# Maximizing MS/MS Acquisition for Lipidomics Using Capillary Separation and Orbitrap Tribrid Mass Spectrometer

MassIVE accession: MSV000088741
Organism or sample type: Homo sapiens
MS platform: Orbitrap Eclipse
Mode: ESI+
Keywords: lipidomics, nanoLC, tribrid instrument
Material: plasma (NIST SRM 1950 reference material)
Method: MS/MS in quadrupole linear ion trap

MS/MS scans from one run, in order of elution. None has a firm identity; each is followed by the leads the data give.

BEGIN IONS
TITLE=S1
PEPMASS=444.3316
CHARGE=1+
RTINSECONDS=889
203.1151 100
185.1151 28
139.1600 16
71.0551 13
315.1650 13
121.0860 9 C5H13O3+
56.9610 8
133.0890 7
165.0500 7
89.0480 7
END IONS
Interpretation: The ion is C24H46NO6+. A better scan would help confirm this. Confidence 0.94.

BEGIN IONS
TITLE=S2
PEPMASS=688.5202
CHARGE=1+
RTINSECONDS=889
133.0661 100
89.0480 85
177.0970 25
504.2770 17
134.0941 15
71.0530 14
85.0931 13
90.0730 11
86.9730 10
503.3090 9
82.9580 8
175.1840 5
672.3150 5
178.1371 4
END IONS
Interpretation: Tentative composition C34H74NO12+. A better scan would help confirm this.

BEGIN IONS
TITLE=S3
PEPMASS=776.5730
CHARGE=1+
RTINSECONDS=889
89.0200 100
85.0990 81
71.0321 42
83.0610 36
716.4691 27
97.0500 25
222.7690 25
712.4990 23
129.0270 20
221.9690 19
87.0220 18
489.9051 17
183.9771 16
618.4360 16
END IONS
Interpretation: Unassigned.

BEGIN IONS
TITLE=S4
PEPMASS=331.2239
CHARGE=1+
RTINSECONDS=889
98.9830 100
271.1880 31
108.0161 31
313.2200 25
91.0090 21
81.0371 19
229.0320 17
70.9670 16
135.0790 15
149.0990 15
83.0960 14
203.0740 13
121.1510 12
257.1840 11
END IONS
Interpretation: No confident match or formula.

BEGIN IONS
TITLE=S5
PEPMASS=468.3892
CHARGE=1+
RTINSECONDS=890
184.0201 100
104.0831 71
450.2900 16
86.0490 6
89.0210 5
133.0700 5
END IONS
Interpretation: Tentative composition C24H54NO7+. A better scan would help confirm this. Some main peaks are unassigned, so the spectrum may be mixed.

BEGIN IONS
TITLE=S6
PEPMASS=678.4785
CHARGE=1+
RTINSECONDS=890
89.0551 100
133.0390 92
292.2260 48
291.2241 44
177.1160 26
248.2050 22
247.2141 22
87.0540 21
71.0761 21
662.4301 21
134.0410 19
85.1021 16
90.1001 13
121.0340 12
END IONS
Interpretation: The ion is C35H68NO11+. A better scan would help confirm this. Some main peaks are unassigned, so the spectrum may be mixed.

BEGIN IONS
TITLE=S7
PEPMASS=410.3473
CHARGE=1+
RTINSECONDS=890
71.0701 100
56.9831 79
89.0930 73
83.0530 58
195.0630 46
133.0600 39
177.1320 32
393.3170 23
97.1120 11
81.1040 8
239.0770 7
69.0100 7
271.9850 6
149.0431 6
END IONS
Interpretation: The ion is C21H48NO6+. A better scan would help confirm this. Some main peaks are unassigned, so the spectrum may be mixed.

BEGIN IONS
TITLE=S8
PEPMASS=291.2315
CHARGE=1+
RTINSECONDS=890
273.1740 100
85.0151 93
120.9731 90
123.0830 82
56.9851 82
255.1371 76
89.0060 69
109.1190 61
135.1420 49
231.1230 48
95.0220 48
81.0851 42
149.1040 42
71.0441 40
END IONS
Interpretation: Tentative composition C19H31O2+. A better scan would help confirm this. Some main peaks are unassigned, so the spectrum may be mixed.

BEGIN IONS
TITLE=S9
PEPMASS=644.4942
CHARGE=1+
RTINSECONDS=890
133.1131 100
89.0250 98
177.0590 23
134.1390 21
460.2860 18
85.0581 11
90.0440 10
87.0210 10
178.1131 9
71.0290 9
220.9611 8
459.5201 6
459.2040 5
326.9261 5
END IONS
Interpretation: The ion is C32H70NO11+. A better scan would help confirm this. Some main peaks are unassigned, so the spectrum may be mixed.

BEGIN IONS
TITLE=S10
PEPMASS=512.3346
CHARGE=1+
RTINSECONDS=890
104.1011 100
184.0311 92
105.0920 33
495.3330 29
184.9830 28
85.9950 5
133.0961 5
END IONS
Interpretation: The ion is C24H51NO8P+. A better scan would help confirm this.

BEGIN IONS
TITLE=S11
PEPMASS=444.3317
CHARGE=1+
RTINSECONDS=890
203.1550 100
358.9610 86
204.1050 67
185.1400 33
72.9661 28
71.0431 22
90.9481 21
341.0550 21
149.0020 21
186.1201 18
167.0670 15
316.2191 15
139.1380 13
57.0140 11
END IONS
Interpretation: The ion is C24H46NO6+. A better scan would help confirm this. Some main peaks are unassigned, so the spectrum may be mixed.

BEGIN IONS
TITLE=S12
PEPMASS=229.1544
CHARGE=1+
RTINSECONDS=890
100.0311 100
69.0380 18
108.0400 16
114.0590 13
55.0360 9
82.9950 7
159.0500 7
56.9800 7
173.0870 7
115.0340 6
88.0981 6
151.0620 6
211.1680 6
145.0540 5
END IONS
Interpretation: Tentative composition C11H21N2O3+. A better scan would help confirm this. Confidence 0.79.

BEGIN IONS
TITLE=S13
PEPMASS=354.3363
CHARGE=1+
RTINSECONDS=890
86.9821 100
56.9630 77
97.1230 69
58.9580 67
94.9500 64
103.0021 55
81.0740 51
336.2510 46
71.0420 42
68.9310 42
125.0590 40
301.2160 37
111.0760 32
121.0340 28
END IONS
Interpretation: Unassigned.

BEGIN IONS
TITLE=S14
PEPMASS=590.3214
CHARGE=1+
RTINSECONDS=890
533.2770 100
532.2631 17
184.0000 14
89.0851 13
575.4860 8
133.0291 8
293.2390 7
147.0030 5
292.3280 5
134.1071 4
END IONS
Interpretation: Tentative composition C30H50NNaO7P+. A better scan would help confirm this. Some main peaks are unassigned, so the spectrum may be mixed.

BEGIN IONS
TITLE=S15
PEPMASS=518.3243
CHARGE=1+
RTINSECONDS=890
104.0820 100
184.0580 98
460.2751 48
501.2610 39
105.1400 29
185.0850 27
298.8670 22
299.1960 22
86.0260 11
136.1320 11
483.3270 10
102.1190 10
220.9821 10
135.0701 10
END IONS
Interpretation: The ion is C26H49NO7P+. A better scan would help confirm this.

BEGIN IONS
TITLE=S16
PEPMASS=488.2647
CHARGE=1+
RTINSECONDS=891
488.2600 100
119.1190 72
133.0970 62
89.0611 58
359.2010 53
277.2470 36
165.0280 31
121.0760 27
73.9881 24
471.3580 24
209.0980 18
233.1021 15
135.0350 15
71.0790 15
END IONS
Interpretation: No confident match or formula.

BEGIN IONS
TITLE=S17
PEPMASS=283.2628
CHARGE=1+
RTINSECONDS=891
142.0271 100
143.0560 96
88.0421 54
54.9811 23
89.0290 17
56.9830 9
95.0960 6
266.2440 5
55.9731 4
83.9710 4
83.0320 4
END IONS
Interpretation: Tentative composition C18H35O2+. This ion alone may not settle the call. Some main peaks are unassigned, so the spectrum may be mixed.

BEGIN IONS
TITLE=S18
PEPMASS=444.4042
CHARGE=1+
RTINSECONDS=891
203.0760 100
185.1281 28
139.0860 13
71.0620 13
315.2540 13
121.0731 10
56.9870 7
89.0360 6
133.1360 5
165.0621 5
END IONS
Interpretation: The ion is C26H54NO4+. A better scan would help confirm this. Some main peaks are unassigned, so the spectrum may be mixed.

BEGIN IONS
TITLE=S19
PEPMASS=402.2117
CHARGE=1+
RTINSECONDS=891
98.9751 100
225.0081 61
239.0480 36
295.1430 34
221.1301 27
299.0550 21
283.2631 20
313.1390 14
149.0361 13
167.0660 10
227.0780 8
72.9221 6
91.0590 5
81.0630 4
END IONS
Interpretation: Likely siloxane background ion. A better scan would help confirm this. Confidence 0.93.

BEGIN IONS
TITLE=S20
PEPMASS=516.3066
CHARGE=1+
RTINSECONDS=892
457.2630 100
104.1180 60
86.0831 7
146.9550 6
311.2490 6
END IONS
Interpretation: Tentative composition C24H48NNaO7P+. A better scan would help confirm this. Some main peaks are unassigned, so the spectrum may be mixed.

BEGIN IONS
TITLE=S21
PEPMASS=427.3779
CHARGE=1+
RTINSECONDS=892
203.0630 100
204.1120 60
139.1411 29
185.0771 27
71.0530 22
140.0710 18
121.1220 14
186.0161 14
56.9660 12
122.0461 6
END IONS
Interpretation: The ion is C26H51O4+. A better scan would help confirm this. Some main peaks are unassigned, so the spectrum may be mixed.

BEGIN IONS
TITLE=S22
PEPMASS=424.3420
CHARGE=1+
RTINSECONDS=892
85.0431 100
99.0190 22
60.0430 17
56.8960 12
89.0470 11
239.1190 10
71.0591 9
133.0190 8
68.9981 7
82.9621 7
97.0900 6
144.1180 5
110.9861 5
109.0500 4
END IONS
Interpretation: Tentative composition C25H46NO4+.

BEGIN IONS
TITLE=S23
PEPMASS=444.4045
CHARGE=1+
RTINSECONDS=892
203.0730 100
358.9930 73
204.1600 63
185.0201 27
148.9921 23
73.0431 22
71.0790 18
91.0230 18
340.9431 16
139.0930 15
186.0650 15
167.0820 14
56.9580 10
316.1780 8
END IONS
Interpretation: Tentative composition C26H54NO4+. Some main peaks are unassigned, so the spectrum may be mixed.

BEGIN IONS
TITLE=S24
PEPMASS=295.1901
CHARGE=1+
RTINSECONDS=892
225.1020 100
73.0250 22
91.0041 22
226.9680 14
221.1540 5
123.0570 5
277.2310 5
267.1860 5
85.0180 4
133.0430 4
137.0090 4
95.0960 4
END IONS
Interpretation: Likely siloxane background ion. A better scan would help confirm this. Confidence 0.93.

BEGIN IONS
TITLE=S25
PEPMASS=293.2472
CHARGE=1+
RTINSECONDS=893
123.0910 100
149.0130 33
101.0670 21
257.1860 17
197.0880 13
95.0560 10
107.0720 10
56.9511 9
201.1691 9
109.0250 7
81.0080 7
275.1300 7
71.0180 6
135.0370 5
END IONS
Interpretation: The ion is C19H33O2+. A better scan would help confirm this. Some main peaks are unassigned, so the spectrum may be mixed.

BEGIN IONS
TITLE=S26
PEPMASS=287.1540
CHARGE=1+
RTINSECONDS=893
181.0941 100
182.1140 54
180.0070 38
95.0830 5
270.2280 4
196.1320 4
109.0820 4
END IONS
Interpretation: Tentative composition C20H19N2+. A better scan would help confirm this. Some main peaks are unassigned, so the spectrum may be mixed.

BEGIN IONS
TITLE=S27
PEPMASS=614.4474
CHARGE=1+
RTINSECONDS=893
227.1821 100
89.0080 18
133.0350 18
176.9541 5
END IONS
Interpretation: The ion is C30H64NO11+. A better scan would help confirm this. Some main peaks are unassigned, so the spectrum may be mixed.

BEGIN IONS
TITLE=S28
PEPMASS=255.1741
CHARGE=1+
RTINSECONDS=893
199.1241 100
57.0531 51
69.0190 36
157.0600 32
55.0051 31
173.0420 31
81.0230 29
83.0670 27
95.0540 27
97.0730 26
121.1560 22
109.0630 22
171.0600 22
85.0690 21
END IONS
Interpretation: Unassigned.

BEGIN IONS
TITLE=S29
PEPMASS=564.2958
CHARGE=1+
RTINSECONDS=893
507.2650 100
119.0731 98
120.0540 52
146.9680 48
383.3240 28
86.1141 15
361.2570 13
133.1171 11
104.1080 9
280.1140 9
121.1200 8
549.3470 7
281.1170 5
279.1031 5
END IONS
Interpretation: Formula candidates: C28H47NNaO7S+ 0.14.
